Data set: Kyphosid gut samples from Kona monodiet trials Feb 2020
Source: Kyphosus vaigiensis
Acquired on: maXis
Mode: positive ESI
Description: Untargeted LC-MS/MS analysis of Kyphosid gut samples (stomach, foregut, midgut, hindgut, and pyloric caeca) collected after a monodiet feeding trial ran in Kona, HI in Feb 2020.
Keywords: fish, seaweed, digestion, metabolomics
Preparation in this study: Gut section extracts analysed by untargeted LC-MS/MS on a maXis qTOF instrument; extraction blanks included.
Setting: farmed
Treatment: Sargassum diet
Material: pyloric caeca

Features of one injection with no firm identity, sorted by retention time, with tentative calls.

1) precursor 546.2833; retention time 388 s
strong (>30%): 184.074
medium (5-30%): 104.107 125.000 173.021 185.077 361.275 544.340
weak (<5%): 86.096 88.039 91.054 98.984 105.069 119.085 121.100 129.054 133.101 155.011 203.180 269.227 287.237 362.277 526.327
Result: Probably LPS 20:4, C26H44NO9P, as [M+H]+.
Peaks: m/z 361.275 C23H37O3+; m/z 203.180 C15H23+; m/z 184.074 C5H15NO4P+; m/z 173.021 C3H10O6P+; m/z 125.000 C2H6O4P+; m/z 104.107 C5H14NO+; m/z 98.984 H4O4P+; m/z 88.039 C3H6NO2+

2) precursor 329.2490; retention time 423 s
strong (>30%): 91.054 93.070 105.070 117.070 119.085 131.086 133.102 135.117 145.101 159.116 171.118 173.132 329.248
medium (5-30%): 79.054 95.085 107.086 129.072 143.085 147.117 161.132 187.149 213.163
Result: Probably FA 22:5;O, C22H34O3, as [M+H-H2O]+.
Peaks: m/z 329.248 C22H33O2+ precursor; m/z 213.163 C16H21+; m/z 187.149 C14H19+; m/z 173.132 C13H17+; m/z 161.132 C12H17+; m/z 159.116 C12H15+; m/z 147.117 C11H15+; m/z 145.101 C11H13+; m/z 143.085 C11H11+; m/z 135.117 C10H15+; m/z 133.102 C10H13+; m/z 131.086 C10H11+; m/z 119.085 C9H11+; m/z 117.070 C9H9+; m/z 107.086 C8H11+; m/z 105.070 C8H9+; m/z 95.085 C7H11+; m/z 93.070 C7H9+; m/z 91.054 C7H7+; m/z 79.054 C6H7+

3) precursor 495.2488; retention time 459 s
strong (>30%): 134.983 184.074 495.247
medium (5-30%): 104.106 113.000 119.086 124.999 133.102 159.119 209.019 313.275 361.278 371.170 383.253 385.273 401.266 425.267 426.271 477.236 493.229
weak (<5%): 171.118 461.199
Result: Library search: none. No confident formula. Neutral losses: H2O to 477.236. Low-mass fragments fit 133.102 C10H13+, 119.086 C9H11+, 104.106 C5H14NO+.

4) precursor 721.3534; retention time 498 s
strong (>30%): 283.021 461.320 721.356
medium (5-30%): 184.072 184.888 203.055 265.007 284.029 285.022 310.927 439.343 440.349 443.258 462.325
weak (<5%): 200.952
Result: A weak lead: PI 23:1;O, C32H59O14P, [M+Na]+.
Peaks: m/z 721.356 C32H59NaO14P+ precursor; m/z 439.343 C26H47O5+; m/z 265.007 C6H11NaO8P+; m/z 203.055 C8H11O6+; m/z 200.952 C2HO11+; m/z 184.072 C9H12O4+•

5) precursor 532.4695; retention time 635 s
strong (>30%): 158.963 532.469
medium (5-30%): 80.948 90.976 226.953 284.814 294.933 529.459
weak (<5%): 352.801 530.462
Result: Ion formula probably C32H63NNaO3+. Another ion of the same compound would help confirm this.

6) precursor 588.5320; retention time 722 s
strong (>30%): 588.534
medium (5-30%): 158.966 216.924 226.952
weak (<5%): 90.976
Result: Likely inorganic or metal-containing ion.

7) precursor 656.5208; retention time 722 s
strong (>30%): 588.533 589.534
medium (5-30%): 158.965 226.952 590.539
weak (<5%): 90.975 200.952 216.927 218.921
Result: Likely inorganic or metal-containing ion.
